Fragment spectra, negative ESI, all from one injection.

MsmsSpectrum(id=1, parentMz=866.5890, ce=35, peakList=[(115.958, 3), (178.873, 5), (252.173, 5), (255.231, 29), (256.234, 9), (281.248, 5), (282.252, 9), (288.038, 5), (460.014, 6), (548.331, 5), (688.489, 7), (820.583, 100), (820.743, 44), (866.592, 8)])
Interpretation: Best ion formula, uncertain: C48H85NO10P-. (p = 0.76). RT = 650 s.
Annotated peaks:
- 866.592: C48H85NO10P- (precursor)
- 820.583: C47H83NO8P- (CH2O2 lost)
- 688.489: C37H71NO8P-
- 548.331: C27H51NO8P-
- 281.248: C18H33O2-
- 255.231: C16H31O2-

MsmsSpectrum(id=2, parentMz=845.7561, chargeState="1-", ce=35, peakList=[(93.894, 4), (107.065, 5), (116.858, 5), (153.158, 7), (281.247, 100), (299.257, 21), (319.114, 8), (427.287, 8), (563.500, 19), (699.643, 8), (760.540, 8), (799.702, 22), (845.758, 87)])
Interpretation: Best ion formula, uncertain: C54H101O6-. (p = 0.72). RT = 651 s.
Annotated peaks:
- 845.758: C54H101O6- (precursor)
- 699.643: C43H87O6-
- 563.500: C36H67O4-
- 299.257: C18H35O3-
- 281.247: C18H33O2-

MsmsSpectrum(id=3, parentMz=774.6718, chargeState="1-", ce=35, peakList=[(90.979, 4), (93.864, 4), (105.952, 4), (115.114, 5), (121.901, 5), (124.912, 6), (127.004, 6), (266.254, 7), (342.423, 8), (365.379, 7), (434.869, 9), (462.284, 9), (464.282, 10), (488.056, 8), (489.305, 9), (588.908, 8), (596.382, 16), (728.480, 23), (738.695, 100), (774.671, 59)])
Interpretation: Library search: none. Formula: undetermined. Precursor loses HCl to 738.695. RT = 653 s

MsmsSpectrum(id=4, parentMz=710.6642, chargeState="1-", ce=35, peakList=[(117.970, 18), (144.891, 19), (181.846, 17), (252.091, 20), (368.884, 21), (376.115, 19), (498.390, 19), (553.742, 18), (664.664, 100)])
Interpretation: Tentatively the lipid Cer 43:0;O2 (C43H87NO3, [M+HCOO]-). Some main peaks are unassigned, so the spectrum may be mixed. RT = 654 s

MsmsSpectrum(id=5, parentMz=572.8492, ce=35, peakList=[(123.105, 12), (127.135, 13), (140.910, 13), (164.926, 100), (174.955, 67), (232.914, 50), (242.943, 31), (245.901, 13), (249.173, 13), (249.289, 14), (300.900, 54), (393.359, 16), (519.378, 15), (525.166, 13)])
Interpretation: Likely inorganic or metal-containing ion. (p = 0.80). RT = 661 s

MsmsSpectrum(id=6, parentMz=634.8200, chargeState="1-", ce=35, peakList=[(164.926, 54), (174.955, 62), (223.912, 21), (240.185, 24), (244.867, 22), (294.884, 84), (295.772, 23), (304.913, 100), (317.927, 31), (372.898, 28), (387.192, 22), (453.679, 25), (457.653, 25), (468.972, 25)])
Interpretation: Likely inorganic or metal-containing ion. (p = 0.80). RT = 661 s

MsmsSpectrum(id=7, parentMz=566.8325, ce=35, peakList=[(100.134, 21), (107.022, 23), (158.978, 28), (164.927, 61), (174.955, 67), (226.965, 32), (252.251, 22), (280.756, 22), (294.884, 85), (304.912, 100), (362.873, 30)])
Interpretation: Likely inorganic or metal-containing ion. (p = 0.80). RT = 665 s

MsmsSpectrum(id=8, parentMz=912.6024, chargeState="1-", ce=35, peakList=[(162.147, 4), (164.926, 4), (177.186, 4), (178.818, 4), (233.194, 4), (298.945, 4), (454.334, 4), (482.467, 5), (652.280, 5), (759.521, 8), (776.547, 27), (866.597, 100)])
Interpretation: Best ion formula, uncertain: C49H87NO12P-. Another ion of the same compound would help confirm this. RT = 676 s

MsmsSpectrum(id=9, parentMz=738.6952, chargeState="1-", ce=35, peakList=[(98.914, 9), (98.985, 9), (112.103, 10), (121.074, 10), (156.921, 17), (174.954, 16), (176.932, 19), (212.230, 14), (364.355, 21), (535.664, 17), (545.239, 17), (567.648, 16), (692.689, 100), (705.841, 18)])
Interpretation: Best ion formula, uncertain: C46H92NO5-. RT = 678 s

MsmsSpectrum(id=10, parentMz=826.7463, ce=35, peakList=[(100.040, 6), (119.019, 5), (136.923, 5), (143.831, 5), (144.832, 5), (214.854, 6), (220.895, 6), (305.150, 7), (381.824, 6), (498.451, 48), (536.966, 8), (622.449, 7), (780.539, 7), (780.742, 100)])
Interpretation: Best ion formula, uncertain: C50H100NO7-. This scan alone may not settle the call. (p = 0.73). RT = 679 s.
Annotated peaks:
- 780.742: C49H98NO5- (CH2O2 lost)
- 498.451: C30H60NO4-
- 100.040: C4H6NO2-

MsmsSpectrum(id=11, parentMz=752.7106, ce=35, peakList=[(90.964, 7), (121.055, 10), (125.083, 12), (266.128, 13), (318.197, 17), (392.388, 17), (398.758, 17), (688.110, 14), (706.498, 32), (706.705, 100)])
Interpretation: Best ion formula, uncertain: C47H94NO5-. (p = 0.75). RT = 697 s.
Annotated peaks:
- 706.705: C46H92NO3- (CH2O2 lost)
- 392.388: C26H50NO-

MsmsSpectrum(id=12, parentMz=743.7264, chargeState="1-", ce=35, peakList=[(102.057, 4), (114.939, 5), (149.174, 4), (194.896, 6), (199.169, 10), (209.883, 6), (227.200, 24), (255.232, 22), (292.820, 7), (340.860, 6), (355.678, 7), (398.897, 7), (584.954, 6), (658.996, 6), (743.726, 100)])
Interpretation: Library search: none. Formula candidates: C50H95O3-, score 0.11. RT = 711 s

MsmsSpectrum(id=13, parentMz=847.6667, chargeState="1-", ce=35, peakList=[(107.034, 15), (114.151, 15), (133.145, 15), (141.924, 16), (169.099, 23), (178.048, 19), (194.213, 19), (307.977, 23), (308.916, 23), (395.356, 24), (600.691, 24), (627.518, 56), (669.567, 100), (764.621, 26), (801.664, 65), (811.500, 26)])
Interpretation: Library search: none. Formula: undetermined. Precursor loses CH2O2 to 801.664. RT = 711 s

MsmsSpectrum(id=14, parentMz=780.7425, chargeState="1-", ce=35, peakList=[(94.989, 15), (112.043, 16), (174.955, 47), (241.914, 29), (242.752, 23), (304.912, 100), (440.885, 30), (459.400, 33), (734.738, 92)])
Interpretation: Best ion formula, uncertain: C49H98NO5-. Some main peaks are unassigned, so the spectrum may be mixed. RT = 727 s

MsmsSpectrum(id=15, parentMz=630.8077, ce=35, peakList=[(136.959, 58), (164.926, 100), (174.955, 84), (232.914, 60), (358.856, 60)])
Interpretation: Likely inorganic or metal-containing ion. (p = 0.65). RT = 765 s

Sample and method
Organism or sample type: Homo sapiens
MS platform: Obitrap ID-X Tribrid
Sample metadata: clinical group: deceased body donor; material: tibial bone; method: HILIC, negative ESI, metabolomics; time: 834 days post-mortem; decomposition stage: Skeletonised
Dataset: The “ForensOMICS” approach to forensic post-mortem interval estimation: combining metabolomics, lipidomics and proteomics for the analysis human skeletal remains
